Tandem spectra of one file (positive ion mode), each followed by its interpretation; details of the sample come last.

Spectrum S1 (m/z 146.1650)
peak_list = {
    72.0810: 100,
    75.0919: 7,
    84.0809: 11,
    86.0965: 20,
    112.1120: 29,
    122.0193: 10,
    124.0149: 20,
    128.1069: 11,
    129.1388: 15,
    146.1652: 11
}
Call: Ion formula probably C7H20N3+. The call may need more than this one scan. Estimated probability 0.63. It comes off at 60 s.
Candidates for C7H19N3 [M+H]+, with the chance of each: spermidine, NCCCCNCCCN, p=0.50 | none of these, p=0.50

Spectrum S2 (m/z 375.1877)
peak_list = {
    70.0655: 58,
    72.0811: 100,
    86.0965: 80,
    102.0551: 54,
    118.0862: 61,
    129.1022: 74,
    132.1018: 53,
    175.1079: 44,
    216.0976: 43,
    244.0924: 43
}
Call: C15H27N4O7+; most likely C15H26N4O7 as [M+H]+. No structure assigned. Estimated probability 0.78. It comes off at 61 s.
Candidates for C15H26N4O7 [M+H]+, with the chance of each: CC(=O)NC(C)C(=O)NC(CO)C(=O)NCC(=O)NC(C(=O)O)C(C)C (in silico), p=0.22 | none of these, p=0.78

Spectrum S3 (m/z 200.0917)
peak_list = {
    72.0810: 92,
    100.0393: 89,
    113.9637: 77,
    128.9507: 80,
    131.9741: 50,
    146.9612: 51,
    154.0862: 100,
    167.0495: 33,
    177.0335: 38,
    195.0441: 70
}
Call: Fragments: 154.0862 C8H12NO2+, 100.0393 C4H6NO2+, 72.0810 C4H10N+. Ion formula probably C9H14NO4+. Much of the strong signal is not assigned to this ion. It comes off at 61 s.

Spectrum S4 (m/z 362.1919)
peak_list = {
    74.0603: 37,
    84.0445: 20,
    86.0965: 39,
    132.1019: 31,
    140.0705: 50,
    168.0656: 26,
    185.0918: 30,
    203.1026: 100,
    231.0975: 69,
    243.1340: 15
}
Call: [M+H]+ of C15H27N3O7; a weak lead is Thr-Glu-Ile, CCC(C)C(NC(=O)C(CCC(=O)O)NC(=O)C(N)C(C)O)C(=O)O or something close to it. Likely class: Polypeptides. Estimated probability 0.52. It comes off at 62 s.
Candidates for C15H27N3O7 [M+H]+, with the chance of each: Thr-Glu-Leu, CC(C)CC(NC(=O)C(CCC(=O)O)NC(=O)C(N)C(C)O)C(=O)O, p=0.25 | Thr-Glu-Ile, CCC(C)C(NC(=O)C(CCC(=O)O)NC(=O)C(N)C(C)O)C(=O)O, p=0.09 | none of these, p=0.66

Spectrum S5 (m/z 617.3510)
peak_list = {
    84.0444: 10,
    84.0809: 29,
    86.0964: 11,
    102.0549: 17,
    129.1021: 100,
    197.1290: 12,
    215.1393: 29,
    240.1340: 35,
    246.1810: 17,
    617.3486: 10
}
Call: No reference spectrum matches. Candidate ion formulas, none certain: C27H49N6O10+, score 0.21. Fragments with one fitting formula: 129.1021 C6H13N2O+, 102.0549 C4H8NO2+, 86.0964 C5H12N+, 84.0809 C5H10N+, 84.0444 C4H6NO+. Often a marker: 84.0809 (lysine or pipecolate immonium); isomers are possible. It comes off at 63 s.

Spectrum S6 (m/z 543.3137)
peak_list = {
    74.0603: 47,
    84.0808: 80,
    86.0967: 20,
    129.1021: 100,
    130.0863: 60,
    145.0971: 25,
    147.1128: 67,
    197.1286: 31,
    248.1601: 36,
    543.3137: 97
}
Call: C24H43N6O8+; most likely C24H42N6O8 as [M+H]+. No structure assigned. Estimated probability 0.79. It comes off at 63 s.
Candidates for C24H42N6O8 [M+H]+, with the chance of each: CC(C)CC(NC(=O)C1CCC(=O)N1)C(=O)NC(C)C(=O)NC(C(=O)NC(CCCCN)C(=O)O)C(C)O (in silico), p=0.11 | none of these, p=0.89

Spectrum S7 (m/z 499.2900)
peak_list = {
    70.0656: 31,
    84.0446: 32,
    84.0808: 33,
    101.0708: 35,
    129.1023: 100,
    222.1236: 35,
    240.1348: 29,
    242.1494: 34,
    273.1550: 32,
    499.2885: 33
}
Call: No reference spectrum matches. No formula scored well. Fragments with one fitting formula: 129.1023 C6H13N2O+, 101.0708 C4H9N2O+, 84.0808 C5H10N+, 84.0446 C4H6NO+, 70.0656 C4H8N+. Often a marker: 84.0808 (lysine or pipecolate immonium), 84.0446 (glutamate or glutamine fragment), 70.0656 (proline immonium); isomers are possible. It comes off at 64 s.

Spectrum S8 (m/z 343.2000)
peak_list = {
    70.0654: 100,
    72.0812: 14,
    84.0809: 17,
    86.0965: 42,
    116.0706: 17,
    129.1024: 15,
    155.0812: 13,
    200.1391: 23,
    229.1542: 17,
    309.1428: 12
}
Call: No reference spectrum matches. No formula scored well. Fragments with one fitting formula: 155.0812 C7H11N2O2+, 129.1024 C6H13N2O+, 116.0706 C5H10NO2+, 86.0965 C5H12N+, 84.0809 C5H10N+, 72.0812 C4H10N+, 70.0654 C4H8N+. Often a marker: 86.0965 (leucine or isoleucine immonium), 84.0809 (lysine or pipecolate immonium), 70.0654 (proline immonium); isomers are possible. It comes off at 66 s.

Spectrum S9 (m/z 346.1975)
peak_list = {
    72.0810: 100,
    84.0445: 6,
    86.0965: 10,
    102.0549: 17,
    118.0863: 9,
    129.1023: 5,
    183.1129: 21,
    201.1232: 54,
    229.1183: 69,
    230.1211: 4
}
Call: C15H28N3O6+; most likely C15H27N3O6 as [M+H]+. No structure assigned. Estimated probability 1.00. It comes off at 68 s.
Candidates for C15H27N3O6 [M+H]+, with the chance of each: Val-Glu-Val, CC(C)C(N)C(=O)NC(CCC(=O)O)C(=O)NC(C(=O)O)C(C)C, p=0.28 | Glu-Val-Val, CC(C)C(NC(=O)C(NC(=O)C(N)CCC(=O)O)C(C)C)C(=O)O, p=0.10 | none of these, p=0.62

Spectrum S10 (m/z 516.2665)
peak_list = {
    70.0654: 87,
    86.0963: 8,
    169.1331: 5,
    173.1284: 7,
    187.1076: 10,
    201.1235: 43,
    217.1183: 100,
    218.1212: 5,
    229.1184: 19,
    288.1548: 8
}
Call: [M+H]+ of C22H37N5O9; a weak lead is CC(C)CC(N)C(=O)NC(CC(=O)O)C(=O)NC(C)C(=O)N1CCCC1C(=O)NC(C(=O)O)C(C)O or something close to it. Likely class: Polypeptides. Estimated probability 0.51. It comes off at 68 s.

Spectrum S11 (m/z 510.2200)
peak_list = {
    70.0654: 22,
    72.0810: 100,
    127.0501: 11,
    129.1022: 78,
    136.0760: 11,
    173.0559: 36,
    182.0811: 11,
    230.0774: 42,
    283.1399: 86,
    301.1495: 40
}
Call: Ion formula probably C22H32N5O9+. Estimated probability 0.54. It comes off at 69 s.

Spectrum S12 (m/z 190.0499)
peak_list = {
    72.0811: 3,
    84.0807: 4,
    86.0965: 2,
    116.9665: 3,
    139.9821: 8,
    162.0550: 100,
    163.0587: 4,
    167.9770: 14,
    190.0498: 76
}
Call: Likely Kynurenic acid, O=C(O)c1cc(=O)c2ccccc2[nH]1 (C10H7NO3, [M+H]+). Likely class: Quinolines and derivatives. Estimated probability 0.77. It comes off at 70 s.
Candidates for C10H7NO3 [M+H]+, with the chance of each: Kynurenic acid, O=C(O)c1cc(=O)c2ccccc2[nH]1, p=0.77 | none of these, p=0.23

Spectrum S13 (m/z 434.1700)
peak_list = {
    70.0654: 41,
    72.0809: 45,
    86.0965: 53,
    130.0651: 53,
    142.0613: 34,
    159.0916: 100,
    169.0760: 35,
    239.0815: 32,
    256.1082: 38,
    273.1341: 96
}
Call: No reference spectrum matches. Candidate ion formulas, none certain: C16H28N5O7S+, score 0.33. Fragments with one fitting formula: 159.0916 C10H11N2+, 142.0613 C5H8N3O2+, 130.0651 C9H8N+, 86.0965 C5H12N+, 72.0809 C4H10N+, 70.0654 C4H8N+. Often a marker: 159.0916 (tryptophan immonium), 130.0651 (indole methylene), 86.0965 (leucine or isoleucine immonium); isomers are possible. It comes off at 71 s.

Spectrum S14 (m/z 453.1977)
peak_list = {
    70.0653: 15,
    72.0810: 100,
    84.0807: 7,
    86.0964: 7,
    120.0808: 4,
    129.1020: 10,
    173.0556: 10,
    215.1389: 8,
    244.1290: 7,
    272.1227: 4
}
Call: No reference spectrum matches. Candidate ion formulas, none certain: C20H29N4O8+, score 0.44. Fragments with one fitting formula: 173.0556 C6H9N2O4+, 129.1020 C6H13N2O+, 86.0964 C5H12N+, 84.0807 C5H10N+, 72.0810 C4H10N+, 70.0653 C4H8N+. Often a marker: 70.0653 (proline immonium); isomers are possible. It comes off at 71 s.

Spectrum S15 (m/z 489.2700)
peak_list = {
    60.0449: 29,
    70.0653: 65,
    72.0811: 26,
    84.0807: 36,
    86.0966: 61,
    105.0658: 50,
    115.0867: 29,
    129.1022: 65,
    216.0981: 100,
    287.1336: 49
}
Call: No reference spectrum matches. No formula scored well. Fragments with one fitting formula: 129.1022 C6H13N2O+, 115.0867 C5H11N2O+, 105.0658 C3H9N2O2+, 86.0966 C5H12N+, 84.0807 C5H10N+, 72.0811 C4H10N+, 70.0653 C4H8N+, 60.0449 C2H6NO+. Often a marker: 86.0966 (leucine or isoleucine immonium), 84.0807 (lysine or pipecolate immonium), 70.0653 (proline immonium); isomers are possible. It comes off at 71 s.

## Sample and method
Sample origin: Homo sapiens
Acquired on: Q Exactive
Study design: Human stool samples from people with inflammatory bowel disease were analysed by untargeted LC-MS/MS in positive mode. The set includes solvent blanks, washes, standard mixes and a QC.
Preparation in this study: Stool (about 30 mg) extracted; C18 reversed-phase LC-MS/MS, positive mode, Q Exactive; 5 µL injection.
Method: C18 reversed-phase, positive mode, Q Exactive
Material: feces
Clinical group: inflammatory bowel disease
Study: SEED - Hyperbaric
